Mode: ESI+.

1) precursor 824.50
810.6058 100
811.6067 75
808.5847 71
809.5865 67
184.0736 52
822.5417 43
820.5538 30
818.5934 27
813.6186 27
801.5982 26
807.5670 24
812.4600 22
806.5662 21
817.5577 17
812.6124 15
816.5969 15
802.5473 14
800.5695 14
Reads as siloxane background ion. This scan alone may not settle the call. It comes off at 22.6 min.

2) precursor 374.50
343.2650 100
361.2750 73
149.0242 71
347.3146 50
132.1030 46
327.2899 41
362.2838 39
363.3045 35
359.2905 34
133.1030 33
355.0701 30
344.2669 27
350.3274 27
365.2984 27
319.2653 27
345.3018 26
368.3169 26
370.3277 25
Reads as siloxane background ion. This scan alone may not settle the call. It comes off at 22.6 min.

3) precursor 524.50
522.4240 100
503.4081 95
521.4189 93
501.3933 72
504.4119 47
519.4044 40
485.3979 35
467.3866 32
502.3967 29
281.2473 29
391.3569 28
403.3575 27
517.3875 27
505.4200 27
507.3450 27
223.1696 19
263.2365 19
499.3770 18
Reads as siloxane background ion. This scan alone may not settle the call. It comes off at 22.6 min.

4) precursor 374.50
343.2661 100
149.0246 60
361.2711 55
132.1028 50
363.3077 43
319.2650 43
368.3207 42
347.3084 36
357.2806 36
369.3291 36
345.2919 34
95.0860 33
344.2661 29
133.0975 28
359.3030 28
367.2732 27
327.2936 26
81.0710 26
Reads as siloxane background ion. This scan alone may not settle the call. It comes off at 22.6 min.

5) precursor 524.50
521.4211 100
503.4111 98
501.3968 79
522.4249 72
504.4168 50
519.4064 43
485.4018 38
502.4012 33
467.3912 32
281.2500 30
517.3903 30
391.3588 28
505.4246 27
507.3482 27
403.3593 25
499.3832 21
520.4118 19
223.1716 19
Reads as siloxane background ion. This scan alone may not settle the call. It comes off at 22.6 min.

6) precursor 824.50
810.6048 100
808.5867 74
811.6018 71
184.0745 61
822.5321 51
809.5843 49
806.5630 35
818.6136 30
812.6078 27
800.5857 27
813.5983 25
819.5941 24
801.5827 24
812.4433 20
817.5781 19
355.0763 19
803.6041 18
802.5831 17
Reads as siloxane background ion. This scan alone may not settle the call. It comes off at 22.7 min.

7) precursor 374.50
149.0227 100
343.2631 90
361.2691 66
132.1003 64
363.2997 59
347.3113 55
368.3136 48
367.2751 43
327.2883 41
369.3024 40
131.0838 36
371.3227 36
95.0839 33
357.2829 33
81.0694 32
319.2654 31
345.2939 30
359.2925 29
Reads as siloxane background ion. This scan alone may not settle the call. It comes off at 22.7 min.

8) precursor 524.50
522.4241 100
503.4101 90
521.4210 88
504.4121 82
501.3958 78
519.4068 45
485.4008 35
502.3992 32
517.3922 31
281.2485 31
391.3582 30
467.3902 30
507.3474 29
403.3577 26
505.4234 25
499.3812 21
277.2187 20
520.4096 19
Reads as siloxane background ion. This scan alone may not settle the call. It comes off at 22.7 min.

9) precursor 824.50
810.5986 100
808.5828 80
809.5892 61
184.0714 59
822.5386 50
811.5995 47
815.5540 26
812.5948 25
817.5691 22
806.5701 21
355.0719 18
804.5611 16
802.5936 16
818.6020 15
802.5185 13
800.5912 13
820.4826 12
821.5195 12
Reads as siloxane background ion. This scan alone may not settle the call. It comes off at 22.7 min.

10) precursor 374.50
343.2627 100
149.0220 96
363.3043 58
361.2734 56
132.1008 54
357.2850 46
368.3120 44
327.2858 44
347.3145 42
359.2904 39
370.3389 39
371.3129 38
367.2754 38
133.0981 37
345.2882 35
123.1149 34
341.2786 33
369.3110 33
Reads as siloxane background ion. This scan alone may not settle the call. It comes off at 22.7 min.

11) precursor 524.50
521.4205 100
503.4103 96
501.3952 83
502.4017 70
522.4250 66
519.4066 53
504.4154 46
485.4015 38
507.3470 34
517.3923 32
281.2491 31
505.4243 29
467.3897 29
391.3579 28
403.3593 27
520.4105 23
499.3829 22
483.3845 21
Reads as siloxane background ion. This scan alone may not settle the call. It comes off at 22.7 min.

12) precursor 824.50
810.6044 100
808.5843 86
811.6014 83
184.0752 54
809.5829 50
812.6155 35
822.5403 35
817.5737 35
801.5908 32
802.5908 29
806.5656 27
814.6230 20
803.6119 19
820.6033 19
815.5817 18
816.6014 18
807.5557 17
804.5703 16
Reads as siloxane background ion. This scan alone may not settle the call. It comes off at 22.7 min.

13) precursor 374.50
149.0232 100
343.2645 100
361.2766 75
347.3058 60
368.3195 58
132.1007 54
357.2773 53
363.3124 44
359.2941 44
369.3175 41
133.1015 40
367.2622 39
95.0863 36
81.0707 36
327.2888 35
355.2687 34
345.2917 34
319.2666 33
Reads as siloxane background ion. This scan alone may not settle the call. It comes off at 22.7 min.

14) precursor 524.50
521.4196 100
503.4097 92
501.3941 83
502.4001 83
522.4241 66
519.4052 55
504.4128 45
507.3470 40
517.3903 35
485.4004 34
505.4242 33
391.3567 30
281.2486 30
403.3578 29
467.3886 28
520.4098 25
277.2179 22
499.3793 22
Reads as siloxane background ion. This scan alone may not settle the call. It comes off at 22.7 min.

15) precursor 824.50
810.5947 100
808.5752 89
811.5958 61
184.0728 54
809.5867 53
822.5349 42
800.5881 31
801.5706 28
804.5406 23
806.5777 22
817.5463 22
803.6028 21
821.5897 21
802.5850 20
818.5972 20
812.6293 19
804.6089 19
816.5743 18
Reads as siloxane background ion. This scan alone may not settle the call. It comes off at 22.7 min.

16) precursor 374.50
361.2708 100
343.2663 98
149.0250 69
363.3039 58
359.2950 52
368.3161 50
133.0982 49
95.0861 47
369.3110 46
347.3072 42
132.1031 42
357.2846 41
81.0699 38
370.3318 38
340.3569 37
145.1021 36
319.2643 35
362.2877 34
Reads as siloxane background ion. This scan alone may not settle the call. It comes off at 22.7 min.

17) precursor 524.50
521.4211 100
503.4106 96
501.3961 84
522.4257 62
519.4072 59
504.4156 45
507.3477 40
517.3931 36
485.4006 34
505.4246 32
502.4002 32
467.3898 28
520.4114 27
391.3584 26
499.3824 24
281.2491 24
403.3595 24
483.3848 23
Reads as siloxane background ion. This scan alone may not settle the call. It comes off at 22.7 min.

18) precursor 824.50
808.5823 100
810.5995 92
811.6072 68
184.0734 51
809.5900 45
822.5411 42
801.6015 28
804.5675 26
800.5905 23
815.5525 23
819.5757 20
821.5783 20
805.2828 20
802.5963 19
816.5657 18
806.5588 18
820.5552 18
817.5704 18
Reads as siloxane background ion. This scan alone may not settle the call. It comes off at 22.7 min.

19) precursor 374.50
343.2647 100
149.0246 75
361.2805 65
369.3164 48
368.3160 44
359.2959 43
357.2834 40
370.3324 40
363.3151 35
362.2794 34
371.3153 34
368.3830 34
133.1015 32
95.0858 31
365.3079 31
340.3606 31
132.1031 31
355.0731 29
Reads as siloxane background ion. This scan alone may not settle the call. It comes off at 22.7 min.

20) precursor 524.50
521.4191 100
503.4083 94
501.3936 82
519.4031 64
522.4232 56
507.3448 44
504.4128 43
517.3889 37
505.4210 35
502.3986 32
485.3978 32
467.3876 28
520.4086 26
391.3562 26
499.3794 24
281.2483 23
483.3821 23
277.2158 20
Reads as siloxane background ion. This scan alone may not settle the call. It comes off at 22.7 min.

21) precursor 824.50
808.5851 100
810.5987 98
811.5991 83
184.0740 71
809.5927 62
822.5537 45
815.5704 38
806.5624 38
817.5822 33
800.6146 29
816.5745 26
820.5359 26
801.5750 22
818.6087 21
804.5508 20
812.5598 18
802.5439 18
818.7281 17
Reads as siloxane background ion. This scan alone may not settle the call. It comes off at 22.7 min.

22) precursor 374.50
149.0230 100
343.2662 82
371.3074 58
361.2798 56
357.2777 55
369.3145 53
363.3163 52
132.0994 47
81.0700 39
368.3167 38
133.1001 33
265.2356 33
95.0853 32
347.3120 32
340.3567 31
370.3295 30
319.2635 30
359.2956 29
Reads as siloxane background ion. This scan alone may not settle the call. It comes off at 22.7 min.

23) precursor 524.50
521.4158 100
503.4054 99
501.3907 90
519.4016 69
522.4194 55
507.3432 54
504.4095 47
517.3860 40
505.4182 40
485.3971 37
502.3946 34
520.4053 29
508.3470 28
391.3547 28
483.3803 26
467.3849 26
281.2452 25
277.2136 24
Reads as siloxane background ion. This scan alone may not settle the call. It comes off at 22.7 min.

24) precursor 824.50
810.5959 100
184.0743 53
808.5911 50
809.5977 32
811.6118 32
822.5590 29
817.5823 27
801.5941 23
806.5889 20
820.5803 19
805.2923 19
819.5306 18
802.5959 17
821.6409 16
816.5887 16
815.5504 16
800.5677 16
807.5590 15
Reads as siloxane background ion. This scan alone may not settle the call. It comes off at 22.7 min.

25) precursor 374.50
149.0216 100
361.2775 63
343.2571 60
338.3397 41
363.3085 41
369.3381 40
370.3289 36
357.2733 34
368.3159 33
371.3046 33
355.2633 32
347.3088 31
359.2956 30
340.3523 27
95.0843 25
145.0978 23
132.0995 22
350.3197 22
Reads as siloxane background ion. This scan alone may not settle the call. It comes off at 22.7 min.

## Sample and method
Organism: Homo sapiens
Acquired on: TripleTOF 5600+
Study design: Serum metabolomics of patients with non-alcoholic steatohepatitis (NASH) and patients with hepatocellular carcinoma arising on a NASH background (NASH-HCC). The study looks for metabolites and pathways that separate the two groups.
Material: serum
Method: SWATH positive mode
Clinical group: NASH without carcinoma
Title: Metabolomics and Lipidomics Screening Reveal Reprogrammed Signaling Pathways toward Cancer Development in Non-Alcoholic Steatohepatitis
Tags: NASH, HCC, Cancer, Metabolomics
